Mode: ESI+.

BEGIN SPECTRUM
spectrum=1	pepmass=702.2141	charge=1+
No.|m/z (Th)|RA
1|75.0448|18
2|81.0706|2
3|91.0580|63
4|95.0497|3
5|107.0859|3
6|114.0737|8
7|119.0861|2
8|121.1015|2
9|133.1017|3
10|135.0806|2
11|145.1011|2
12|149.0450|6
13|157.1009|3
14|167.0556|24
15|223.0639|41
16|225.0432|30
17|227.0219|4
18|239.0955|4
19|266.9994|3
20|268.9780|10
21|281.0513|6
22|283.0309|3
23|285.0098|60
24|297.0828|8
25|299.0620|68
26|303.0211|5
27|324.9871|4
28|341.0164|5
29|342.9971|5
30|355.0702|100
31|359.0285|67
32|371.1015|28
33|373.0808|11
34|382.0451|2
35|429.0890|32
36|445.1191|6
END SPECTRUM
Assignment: Likely siloxane background ion. Confidence 0.95. RT 12.1 min.

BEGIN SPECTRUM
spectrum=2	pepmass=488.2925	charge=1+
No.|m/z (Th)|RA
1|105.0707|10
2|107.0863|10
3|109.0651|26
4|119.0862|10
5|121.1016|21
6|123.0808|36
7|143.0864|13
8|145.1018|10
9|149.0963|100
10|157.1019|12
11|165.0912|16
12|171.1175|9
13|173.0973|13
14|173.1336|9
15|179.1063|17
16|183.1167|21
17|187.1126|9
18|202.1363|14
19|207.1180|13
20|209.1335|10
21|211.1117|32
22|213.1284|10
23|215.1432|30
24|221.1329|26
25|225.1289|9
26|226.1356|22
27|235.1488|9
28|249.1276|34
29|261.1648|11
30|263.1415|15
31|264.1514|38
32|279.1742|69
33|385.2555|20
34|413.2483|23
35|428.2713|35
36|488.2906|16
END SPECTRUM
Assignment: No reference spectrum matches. No formula scored well. Neutral losses: C2H4O2 to 428.2713. Small ions: 165.0912 C10H13O2+, 109.0651 C7H9O+. RT 12.2 min.

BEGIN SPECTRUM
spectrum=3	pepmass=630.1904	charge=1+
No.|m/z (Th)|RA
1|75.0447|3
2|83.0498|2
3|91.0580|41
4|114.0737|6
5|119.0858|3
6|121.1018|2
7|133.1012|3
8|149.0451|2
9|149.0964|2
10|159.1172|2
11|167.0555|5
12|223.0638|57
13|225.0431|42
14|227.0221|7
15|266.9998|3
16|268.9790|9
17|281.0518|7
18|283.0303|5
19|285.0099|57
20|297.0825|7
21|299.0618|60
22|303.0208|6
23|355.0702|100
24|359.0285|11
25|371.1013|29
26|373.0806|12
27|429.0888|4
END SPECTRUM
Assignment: Likely siloxane background ion. Confidence 0.95. RT 12.1 min.

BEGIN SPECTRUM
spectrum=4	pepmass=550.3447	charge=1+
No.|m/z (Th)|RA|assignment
1|83.0499|11|C5H7O+
2|105.0704|14|C8H9+
3|107.0860|27|C8H11+
4|119.0859|29|C9H11+
5|131.0858|19|C10H11+
6|133.1014|100|
7|135.0807|32|
8|143.0857|16|C11H11+
9|145.1015|23|
10|156.0939|12|C12H12+•
11|157.1013|37|C12H13+
12|158.1093|15|C12H14+•
13|159.0808|17|C11H11O+
14|159.1171|31|C12H15+
15|163.0755|17|C10H11O2+
16|171.1169|27|C13H15+
17|173.0962|19|C12H13O+
18|173.1328|22|C13H17+
19|181.1011|11|C14H13+
20|183.1168|16|C14H15+
21|195.1172|12|C15H15+
22|197.1324|11|C15H17+
23|201.1274|10|C14H17O+
24|207.1170|11|C16H15+
25|209.1328|35|C16H17+
26|211.1120|12|C15H15O+
27|235.1479|28|C18H19+
28|239.1434|14|C17H19O+
29|250.1720|11|C19H22+•
30|261.1649|11|
31|265.1582|11|C19H21O+
32|289.1949|11|C22H25+
33|303.2105|34|
34|377.2095|14|
35|397.2527|32|
36|550.3462|26|precursor
END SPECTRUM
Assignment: Ion formula probably C23H52NO13+. The call may need more than this one scan. Confidence 0.57. RT 12.1 min.

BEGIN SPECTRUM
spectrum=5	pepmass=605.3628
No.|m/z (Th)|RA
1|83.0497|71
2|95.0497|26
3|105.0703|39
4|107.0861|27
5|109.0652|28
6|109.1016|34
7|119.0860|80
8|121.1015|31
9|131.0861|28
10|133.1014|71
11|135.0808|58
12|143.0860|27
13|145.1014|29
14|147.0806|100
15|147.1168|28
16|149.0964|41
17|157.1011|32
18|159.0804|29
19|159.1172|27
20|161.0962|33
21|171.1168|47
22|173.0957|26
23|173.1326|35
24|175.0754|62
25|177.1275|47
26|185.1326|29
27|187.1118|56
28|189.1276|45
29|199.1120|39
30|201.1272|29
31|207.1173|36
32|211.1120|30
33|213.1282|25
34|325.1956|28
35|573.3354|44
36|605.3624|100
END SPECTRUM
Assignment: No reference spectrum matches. No formula scored well. Neutral losses: CH4O to 573.3354. Small ions: 173.1326 C13H17+, 173.0957 C12H13O+, 171.1168 C13H15+, 159.1172 C12H15+, 157.1011 C12H13+, 147.1168 C11H15+, 143.0860 C11H11+, 119.0860 C9H11+, 109.1016 C8H13+, 109.0652 C7H9O+, 105.0703 C8H9+. RT 12.2 min.

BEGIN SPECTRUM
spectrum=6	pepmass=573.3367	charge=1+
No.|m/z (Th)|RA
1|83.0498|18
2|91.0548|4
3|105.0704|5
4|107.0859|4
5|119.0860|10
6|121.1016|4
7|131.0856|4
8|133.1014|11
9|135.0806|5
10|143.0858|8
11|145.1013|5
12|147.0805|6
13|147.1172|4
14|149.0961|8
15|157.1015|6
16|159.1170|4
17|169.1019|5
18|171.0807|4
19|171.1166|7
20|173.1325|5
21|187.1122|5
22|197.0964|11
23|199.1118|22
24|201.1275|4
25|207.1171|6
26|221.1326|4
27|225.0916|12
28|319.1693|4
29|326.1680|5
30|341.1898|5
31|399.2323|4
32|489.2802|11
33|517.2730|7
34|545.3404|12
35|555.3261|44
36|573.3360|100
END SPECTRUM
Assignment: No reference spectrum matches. No formula scored well. Neutral losses: H2O to 555.3261, C4H8 to 517.2730. Small ions: 173.1325 C13H17+, 171.1166 C13H15+, 159.1170 C12H15+, 157.1015 C12H13+, 147.1172 C11H15+, 143.0858 C11H11+, 131.0856 C10H11+, 119.0860 C9H11+, 107.0859 C8H11+. RT 12.3 min.

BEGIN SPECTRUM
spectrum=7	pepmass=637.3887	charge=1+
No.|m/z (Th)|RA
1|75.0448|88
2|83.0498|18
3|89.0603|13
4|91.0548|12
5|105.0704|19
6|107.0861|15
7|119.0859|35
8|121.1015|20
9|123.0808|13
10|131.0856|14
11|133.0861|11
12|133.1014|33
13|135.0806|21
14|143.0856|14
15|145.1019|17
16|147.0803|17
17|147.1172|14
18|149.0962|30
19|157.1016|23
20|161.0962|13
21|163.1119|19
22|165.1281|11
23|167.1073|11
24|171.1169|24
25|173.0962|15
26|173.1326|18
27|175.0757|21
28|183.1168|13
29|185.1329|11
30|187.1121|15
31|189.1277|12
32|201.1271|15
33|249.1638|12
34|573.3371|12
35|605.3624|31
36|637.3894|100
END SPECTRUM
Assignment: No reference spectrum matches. No formula scored well. Neutral losses: CH4O to 605.3624. Small ions: 173.1326 C13H17+, 171.1169 C13H15+, 163.1119 C11H15O+, 157.1016 C12H13+, 147.1172 C11H15+, 143.0856 C11H11+, 131.0856 C10H11+, 119.0859 C9H11+. RT 12.1 min.

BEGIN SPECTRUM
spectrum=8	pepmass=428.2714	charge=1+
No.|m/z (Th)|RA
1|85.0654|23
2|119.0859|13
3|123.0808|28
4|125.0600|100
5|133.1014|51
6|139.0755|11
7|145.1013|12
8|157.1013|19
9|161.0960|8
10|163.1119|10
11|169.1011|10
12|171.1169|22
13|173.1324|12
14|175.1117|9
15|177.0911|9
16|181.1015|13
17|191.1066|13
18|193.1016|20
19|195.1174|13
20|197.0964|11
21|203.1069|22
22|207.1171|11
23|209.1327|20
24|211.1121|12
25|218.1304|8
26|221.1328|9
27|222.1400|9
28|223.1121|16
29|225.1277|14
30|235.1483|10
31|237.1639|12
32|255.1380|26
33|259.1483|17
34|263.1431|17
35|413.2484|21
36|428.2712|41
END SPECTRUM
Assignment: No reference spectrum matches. Ranked ion formulas (unconfirmed): C26H39NO2P+ (95% of fragment height). Small ions: 173.1324 C13H17+, 171.1169 C13H15+, 169.1011 C13H13+, 163.1119 C11H15O+, 157.1013 C12H13+, 139.0755 C8H11O2+, 125.0600 C7H9O2+, 119.0859 C9H11+. RT 12.1 min.

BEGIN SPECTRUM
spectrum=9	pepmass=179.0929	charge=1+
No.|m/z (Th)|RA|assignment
1|81.0454|3|
2|83.0609|2|
3|95.0505|3|
4|95.0609|24|C5H7N2+ (loss of C3H4N2O)
5|96.0561|4|C4H6N3+ (loss of C4H5NO)
6|97.0402|4|C4H5N2O+ (loss of C4H6N2)
7|97.0766|6|C5H9N2+ (loss of C3H2N2O)
8|105.0703|4|
9|109.0653|2|
10|110.0718|5|C5H8N3+ (loss of C3H3NO)
11|111.0921|3|
12|119.0859|5|
13|120.0559|6|C6H6N3+ (loss of C2H5NO)
14|121.0763|4|
15|122.0718|3|
16|123.0806|2|
17|124.0870|3|
18|133.0648|2|
19|133.1013|5|
20|136.0872|7|C7H10N3+ (loss of HNCO)
21|137.0823|100|C6H9N4+ (loss of C2H2O)
22|138.0665|5|C6H8N3O+ (loss of C2H3N)
23|138.1027|10|
24|152.1179|2|
25|155.9747|3|
26|161.0823|4|C8H9N4+ (loss of H2O)
27|161.0963|5|
28|162.1026|8|
29|179.0928|22|precursor
END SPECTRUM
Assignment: Ion C8H11N4O+, likely [M+H]+ of C8H10N4O; structure open. Confidence 0.80. RT 12.2 min.

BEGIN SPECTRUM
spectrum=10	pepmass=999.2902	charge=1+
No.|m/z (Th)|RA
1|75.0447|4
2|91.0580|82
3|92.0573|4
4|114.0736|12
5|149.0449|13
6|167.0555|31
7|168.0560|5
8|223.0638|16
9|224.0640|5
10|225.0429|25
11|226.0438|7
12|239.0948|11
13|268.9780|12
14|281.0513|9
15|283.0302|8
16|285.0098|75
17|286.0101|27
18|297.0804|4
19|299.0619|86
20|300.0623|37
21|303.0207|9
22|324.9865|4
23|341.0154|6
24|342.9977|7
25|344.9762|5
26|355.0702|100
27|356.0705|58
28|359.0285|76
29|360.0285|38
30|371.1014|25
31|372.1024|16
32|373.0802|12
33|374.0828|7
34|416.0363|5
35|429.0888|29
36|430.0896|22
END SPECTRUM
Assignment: Likely siloxane background ion. Confidence 0.95. RT 12.3 min.

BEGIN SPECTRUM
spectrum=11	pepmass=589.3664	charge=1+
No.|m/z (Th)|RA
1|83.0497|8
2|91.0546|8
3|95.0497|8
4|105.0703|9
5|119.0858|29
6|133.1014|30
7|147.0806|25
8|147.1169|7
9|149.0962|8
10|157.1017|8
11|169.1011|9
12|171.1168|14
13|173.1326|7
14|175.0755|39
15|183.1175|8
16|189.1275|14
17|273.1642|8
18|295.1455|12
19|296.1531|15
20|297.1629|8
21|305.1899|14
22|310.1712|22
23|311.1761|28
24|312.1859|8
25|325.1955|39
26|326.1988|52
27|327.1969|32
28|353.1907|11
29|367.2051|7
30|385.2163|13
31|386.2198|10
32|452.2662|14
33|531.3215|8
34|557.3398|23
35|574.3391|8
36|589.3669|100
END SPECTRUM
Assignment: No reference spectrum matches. No formula scored well. Neutral losses: CH4O to 557.3398. Small ions: 173.1326 C13H17+, 171.1168 C13H15+, 169.1011 C13H13+, 157.1017 C12H13+, 147.1169 C11H15+, 119.0858 C9H11+, 105.0703 C8H9+, 91.0546 C7H7+. RT 12.3 min.

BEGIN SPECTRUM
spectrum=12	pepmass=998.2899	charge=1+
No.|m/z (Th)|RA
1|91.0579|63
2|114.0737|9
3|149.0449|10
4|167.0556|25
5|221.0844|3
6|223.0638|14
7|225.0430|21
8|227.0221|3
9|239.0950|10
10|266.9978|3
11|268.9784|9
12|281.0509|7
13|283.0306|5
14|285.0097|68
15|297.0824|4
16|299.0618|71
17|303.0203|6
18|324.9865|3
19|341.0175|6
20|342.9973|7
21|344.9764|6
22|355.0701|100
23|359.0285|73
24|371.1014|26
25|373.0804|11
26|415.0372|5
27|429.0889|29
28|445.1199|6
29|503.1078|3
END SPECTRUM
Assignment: Likely siloxane background ion. Confidence 0.95. RT 12.2 min.

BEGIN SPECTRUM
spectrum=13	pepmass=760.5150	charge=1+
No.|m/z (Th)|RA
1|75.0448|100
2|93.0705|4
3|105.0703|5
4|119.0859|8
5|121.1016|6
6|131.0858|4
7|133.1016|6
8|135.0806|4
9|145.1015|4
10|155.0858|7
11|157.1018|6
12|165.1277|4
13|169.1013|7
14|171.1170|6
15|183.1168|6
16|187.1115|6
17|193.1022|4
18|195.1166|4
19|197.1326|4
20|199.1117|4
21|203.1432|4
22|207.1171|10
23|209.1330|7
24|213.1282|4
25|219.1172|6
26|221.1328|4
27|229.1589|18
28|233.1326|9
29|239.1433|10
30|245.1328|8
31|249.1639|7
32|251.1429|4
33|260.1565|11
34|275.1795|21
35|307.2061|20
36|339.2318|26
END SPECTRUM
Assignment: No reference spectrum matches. No formula scored well. Small ions: 171.1170 C13H15+, 169.1013 C13H13+, 155.0858 C12H11+, 119.0859 C9H11+, 105.0703 C8H9+. RT 12.1 min.

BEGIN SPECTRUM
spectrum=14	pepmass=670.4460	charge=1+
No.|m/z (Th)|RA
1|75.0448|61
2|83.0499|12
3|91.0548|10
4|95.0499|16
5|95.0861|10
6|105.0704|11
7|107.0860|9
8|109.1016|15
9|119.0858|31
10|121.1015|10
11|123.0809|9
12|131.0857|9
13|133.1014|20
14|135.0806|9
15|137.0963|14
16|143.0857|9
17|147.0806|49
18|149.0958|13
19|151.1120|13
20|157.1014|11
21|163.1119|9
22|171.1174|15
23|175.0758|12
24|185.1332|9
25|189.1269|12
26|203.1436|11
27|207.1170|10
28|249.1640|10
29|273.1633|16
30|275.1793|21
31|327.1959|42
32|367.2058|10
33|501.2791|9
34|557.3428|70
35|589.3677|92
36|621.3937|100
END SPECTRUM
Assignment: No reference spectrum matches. Ranked ion formulas (unconfirmed): C43H60NO5+ (82% of fragment height). Small ions: 163.1119 C11H15O+, 157.1014 C12H13+, 151.1120 C10H15O+, 143.0857 C11H11+, 137.0963 C9H13O+, 131.0857 C10H11+, 119.0858 C9H11+, 109.1016 C8H13+, 107.0860 C8H11+. RT 12.2 min.

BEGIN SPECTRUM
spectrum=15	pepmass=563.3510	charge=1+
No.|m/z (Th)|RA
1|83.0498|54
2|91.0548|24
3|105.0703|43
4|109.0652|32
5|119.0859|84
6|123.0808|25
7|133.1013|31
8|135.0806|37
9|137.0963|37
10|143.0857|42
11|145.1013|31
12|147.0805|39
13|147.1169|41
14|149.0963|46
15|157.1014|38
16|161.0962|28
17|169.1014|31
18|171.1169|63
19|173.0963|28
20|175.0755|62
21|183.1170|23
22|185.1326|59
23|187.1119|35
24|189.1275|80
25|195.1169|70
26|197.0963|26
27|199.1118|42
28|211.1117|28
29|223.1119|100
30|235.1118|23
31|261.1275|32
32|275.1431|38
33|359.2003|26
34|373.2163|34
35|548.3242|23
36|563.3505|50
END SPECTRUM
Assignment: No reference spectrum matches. Ranked ion formulas (unconfirmed): C31H51N2O5S+ (95% of fragment height). Small ions: 171.1169 C13H15+, 169.1014 C13H13+, 157.1014 C12H13+, 147.1169 C11H15+, 143.0857 C11H11+, 137.0963 C9H13O+, 119.0859 C9H11+, 109.0652 C7H9O+, 105.0703 C8H9+. RT 12.1 min.

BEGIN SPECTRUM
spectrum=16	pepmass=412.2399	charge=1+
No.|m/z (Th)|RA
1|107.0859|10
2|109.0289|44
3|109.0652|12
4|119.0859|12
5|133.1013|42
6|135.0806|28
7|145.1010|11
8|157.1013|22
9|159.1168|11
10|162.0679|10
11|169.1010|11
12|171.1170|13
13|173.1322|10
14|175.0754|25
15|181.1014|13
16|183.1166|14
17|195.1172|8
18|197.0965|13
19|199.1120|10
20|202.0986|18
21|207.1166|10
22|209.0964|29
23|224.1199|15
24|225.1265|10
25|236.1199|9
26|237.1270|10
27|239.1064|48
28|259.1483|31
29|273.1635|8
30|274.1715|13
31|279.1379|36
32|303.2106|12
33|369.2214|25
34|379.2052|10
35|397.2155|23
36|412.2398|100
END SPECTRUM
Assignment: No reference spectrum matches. Ranked ion formulas (unconfirmed): C24H31FN3O2+ (100% of fragment height); C25H35NO2P+ (100% of fragment height). Small ions: 173.1322 C13H17+, 171.1170 C13H15+, 169.1010 C13H13+, 159.1168 C12H15+, 157.1013 C12H13+, 119.0859 C9H11+, 109.0652 C7H9O+, 109.0289 C6H5O2+, 107.0859 C8H11+. RT 12.3 min.

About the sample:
Study organism: Bacillariophyta
Acquired on: Q Exactive
Preparation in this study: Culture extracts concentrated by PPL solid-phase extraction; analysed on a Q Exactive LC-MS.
Sample: extract: PPL solid-phase extraction
Data set: Non-targeted metabolomics of diatom culture extracts
